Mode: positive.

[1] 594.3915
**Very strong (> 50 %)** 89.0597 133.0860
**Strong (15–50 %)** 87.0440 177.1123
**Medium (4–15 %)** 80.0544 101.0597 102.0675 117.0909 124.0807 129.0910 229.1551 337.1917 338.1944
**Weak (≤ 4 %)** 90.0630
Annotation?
By mass alone: 133.0860 C6H13O3+, 129.0910 C7H13O2+, 101.0597 C5H9O2+, 89.0597 C4H9O2+, 87.0440 C4H7O2+. RT = 461 s

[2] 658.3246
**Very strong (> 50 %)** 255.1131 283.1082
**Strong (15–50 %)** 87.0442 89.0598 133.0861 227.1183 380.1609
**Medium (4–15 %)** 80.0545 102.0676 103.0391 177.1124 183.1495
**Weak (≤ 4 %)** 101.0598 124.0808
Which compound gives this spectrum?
By mass alone: 133.0861 C6H13O3+, 103.0391 C4H7O3+, 89.0598 C4H9O2+, 87.0442 C4H7O2+. RT = 462 s

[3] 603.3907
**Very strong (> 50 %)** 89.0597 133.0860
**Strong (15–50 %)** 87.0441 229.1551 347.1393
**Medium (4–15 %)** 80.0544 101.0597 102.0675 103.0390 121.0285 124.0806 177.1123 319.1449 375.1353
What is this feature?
By mass alone: 133.0860 C6H13O3+, 103.0390 C4H7O3+, 101.0597 C5H9O2+, 89.0597 C4H9O2+, 87.0441 C4H7O2+. RT = 463 s

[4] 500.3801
**Very strong (> 50 %)** 117.0911 [C6H13O2+]
**Strong (15–50 %)** 89.0598 [C4H9O2+] 175.1332 [C9H19O3+] 233.1752 [C12H25O4+]
**Medium (4–15 %)** 73.0285 [C3H5O2+] 87.0442 [C4H7O2+] 99.0806 [C6H11O+] 101.0962 [C6H13O+] 115.0755 [C6H11O2+] 133.0861 [C6H13O3+] 251.1857 [C12H27O5+] 291.2172 309.2278 [C15H33O6+ loss of C9H21NO3] 483.3518 [C24H51O9+ loss of NH3]
What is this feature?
Likely PPG (8), CC(O)COC(C)COC(C)COC(C)COC(C)COC(C)COC(C)COC(C)CO or a close isomer (C24H50O9, [M+NH4]+). Class: Organooxygen compounds. (p = 0.78). RT = 463 s.
Chance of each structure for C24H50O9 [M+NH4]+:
  0.46 PPG (8), CC(O)COC(C)COC(C)COC(C)COC(C)COC(C)COC(C)COC(C)CO
  0.11 CC(O)COC(C)COC(C)COC(C)COCC(C)OCC(C)OCC(C)OCC(C)O
  0.07 OCCCOCCCOCCCOCCCOCCCOCCCOCCCOCCCO
  0.36 something else

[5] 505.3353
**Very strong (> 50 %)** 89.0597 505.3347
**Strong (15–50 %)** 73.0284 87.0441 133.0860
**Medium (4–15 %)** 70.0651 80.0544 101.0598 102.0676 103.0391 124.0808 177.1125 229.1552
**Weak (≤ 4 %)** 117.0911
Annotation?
By mass alone: 133.0860 C6H13O3+, 103.0391 C4H7O3+, 101.0598 C5H9O2+, 89.0597 C4H9O2+, 87.0441 C4H7O2+, 73.0284 C3H5O2+, 70.0651 C4H8N+. RT = 465 s

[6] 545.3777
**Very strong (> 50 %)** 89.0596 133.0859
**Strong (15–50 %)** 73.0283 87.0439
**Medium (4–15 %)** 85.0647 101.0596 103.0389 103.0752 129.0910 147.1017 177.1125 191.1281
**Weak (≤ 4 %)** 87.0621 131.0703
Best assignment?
By mass alone: 147.1017 C7H15O3+, 133.0859 C6H13O3+, 103.0752 C5H11O2+, 103.0389 C4H7O3+, 101.0596 C5H9O2+, 89.0596 C4H9O2+, 87.0439 C4H7O2+, 73.0283 C3H5O2+. RT = 466 s

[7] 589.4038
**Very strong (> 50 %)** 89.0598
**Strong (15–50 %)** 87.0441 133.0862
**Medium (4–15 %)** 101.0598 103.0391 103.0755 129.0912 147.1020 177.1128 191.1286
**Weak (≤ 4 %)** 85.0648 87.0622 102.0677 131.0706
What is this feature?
By mass alone: 147.1020 C7H15O3+, 133.0862 C6H13O3+, 103.0755 C5H11O2+, 103.0391 C4H7O3+, 101.0598 C5H9O2+, 89.0598 C4H9O2+, 87.0441 C4H7O2+. RT = 466 s

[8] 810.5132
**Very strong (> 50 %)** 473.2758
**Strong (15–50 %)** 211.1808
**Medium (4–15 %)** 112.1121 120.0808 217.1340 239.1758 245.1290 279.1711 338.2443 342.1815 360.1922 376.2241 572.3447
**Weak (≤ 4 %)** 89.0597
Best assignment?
By mass alone: 120.0808 C8H10N+, 112.1121 C7H14N+. RT = 467 s

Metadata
Organism: Escherichia coli
MS platform: Orbitrap ID-X
Study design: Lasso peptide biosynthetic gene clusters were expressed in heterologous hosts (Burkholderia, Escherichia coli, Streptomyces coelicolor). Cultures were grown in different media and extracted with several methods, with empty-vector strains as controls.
Extract: XAD resin
Medium: LB
Method: Orbitrap ID-X LC-MS/MS
Project: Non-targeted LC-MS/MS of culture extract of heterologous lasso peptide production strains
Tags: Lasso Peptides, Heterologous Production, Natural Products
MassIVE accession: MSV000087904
